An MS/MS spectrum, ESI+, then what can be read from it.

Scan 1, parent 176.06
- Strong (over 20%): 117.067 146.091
Likely inorganic or metal-containing ion. This scan alone may not settle the call. RT = 827 s

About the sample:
Sample origin: Mus musculus
Mass spectrometer: ABI Sciex 5600 TripleTOF
Sample metadata: material: serum; genotype: Ahr heterozygous (Ahr+/-); treatment: none (chow diet)
Dataset: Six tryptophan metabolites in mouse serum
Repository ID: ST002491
